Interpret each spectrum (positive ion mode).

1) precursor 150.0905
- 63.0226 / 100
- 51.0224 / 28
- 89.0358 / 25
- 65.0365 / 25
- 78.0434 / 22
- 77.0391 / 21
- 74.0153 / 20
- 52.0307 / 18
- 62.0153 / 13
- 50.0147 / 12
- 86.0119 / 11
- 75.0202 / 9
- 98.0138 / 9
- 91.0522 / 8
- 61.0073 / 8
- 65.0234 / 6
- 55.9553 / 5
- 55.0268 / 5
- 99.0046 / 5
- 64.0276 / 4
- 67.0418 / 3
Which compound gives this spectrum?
Best ion formula, uncertain: C9H12NO+. (p = 0.89). Observed at 94 s.
Assigned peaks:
  51.0224 = C4H3+
  63.0226 = C5H3+
  77.0391 = C6H5+

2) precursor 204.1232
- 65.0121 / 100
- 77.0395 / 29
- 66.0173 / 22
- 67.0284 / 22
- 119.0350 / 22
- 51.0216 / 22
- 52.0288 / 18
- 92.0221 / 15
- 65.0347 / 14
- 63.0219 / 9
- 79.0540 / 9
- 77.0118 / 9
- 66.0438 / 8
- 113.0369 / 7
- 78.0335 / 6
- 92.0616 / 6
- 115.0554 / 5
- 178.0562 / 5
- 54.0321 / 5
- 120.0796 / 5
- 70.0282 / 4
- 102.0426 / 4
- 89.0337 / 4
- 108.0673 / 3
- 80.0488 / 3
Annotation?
C10H14N5+; most likely C10H13N5 as [M+H]+. No structure assigned. (p = 0.87). Observed at 89 s.
Assigned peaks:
  51.0216 = C4H3+
  63.0219 = C5H3+
  65.0121 = C3HN2+
  67.0284 = C3H3N2+
  77.0118 = C4HN2+
  77.0395 = C6H5+
  78.0335 = C5H4N+
  79.0540 = C6H7+
  119.0350 = C5H3N4+
  120.0796 = C8H10N+

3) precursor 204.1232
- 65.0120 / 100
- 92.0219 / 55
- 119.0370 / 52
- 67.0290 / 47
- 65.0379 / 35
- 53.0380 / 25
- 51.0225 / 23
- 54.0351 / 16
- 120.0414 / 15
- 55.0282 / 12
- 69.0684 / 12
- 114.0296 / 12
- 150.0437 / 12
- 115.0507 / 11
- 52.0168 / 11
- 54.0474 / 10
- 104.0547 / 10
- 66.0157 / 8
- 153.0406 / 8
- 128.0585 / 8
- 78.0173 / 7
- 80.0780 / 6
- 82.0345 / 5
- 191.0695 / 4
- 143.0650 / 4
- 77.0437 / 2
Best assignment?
C10H14N5+; most likely C10H13N5 as [M+H]+. No structure assigned. (p = 0.89). Observed at 90 s.
Assigned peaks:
  51.0225 = C4H3+
  52.0168 = C3H2N+
  53.0380 = C4H5+
  54.0351 = C3H4N+
  55.0282 = C2H3N2+
  65.0120 = C3HN2+
  65.0379 = C5H5+
  67.0290 = C3H3N2+
  69.0684 = C5H9+

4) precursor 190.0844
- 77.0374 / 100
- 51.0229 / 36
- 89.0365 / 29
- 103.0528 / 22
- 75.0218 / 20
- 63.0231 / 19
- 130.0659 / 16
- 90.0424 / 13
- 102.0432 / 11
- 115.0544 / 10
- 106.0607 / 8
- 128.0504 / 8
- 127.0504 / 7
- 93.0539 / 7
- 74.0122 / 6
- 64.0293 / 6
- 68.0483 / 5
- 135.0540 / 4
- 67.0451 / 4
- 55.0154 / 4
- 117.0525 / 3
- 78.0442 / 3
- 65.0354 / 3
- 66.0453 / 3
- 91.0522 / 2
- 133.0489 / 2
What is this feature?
Best ion formula, uncertain: C11H12NO2+. (p = 0.69). Observed at 94 s.
Assigned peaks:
  51.0229 = C4H3+
  63.0231 = C5H3+
  68.0483 = C4H6N+
  77.0374 = C6H5+
  103.0528 = C8H7+
  115.0544 = C9H7+
  128.0504 = C9H6N+
  130.0659 = C9H8N+

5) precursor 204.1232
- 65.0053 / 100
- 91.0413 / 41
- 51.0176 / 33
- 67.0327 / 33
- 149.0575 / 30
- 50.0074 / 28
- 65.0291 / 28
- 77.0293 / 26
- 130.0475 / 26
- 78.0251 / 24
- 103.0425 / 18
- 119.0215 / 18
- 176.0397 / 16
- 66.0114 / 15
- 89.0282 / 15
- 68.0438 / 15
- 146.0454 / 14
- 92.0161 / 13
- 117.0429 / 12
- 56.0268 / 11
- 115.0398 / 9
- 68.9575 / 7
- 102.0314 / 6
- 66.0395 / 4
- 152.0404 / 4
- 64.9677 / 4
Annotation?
Best ion formula, uncertain: C10H14N5+. A better scan would help confirm this. Some main peaks are unassigned, so the spectrum may be mixed. Observed at 91 s.

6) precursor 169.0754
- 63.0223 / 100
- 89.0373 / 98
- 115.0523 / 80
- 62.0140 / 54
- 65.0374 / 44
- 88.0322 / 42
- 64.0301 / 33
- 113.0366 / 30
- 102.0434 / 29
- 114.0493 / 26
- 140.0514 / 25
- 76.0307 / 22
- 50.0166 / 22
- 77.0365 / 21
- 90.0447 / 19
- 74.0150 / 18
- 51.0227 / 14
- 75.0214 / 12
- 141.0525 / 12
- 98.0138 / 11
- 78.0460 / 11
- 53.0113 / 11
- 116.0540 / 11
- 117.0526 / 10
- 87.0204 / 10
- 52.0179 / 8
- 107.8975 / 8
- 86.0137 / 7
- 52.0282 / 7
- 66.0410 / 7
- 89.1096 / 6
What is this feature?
[M+H]+ of C11H8N2; best candidate, uncertain: Norharman, c1ccc2c(c1)[nH]c1cnccc12. (p = 0.52). Observed at 88 s.
Ranked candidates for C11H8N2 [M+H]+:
  Norharman, c1ccc2c(c1)[nH]c1cnccc12 (0.52)
  C1=Cc2c[nH]c3cccc(c23)C=N1 (0.04)
  none of these (0.44)
Assigned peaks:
  51.0227 = C4H3+
  52.0179 = C3H2N+
  63.0223 = C5H3+
  65.0374 = C5H5+
  89.0373 = C7H5+
  113.0366 = C9H5+
  115.0523 = C9H7+

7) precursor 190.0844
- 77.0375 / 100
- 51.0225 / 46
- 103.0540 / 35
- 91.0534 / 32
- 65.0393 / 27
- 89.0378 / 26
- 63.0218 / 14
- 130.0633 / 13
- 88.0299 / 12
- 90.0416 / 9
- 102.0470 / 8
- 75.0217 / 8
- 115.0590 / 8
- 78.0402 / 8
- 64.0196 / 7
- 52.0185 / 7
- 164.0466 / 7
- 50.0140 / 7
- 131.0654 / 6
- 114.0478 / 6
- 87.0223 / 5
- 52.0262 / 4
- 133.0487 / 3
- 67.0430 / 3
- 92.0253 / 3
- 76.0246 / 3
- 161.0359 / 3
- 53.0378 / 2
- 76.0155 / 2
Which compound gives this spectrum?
Best ion formula, uncertain: C11H12NO2+. (p = 0.69). Observed at 93 s.
Assigned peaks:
  51.0225 = C4H3+
  52.0185 = C3H2N+
  63.0218 = C5H3+
  64.0196 = C4H2N+
  65.0393 = C5H5+
  77.0375 = C6H5+
  89.0378 = C7H5+
  91.0534 = C7H7+
  103.0540 = C8H7+
  130.0633 = C9H8N+

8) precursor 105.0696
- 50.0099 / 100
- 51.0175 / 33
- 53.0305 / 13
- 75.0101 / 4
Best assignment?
Ion formula C8H9+; adduct and structure open. A better scan would help confirm this. Some main peaks are unassigned, so the spectrum may be mixed. Observed at 87 s.

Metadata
Source: Antarctic bacteria
Instrument: Agilent QTOF
Sample metadata: medium: M2
Study: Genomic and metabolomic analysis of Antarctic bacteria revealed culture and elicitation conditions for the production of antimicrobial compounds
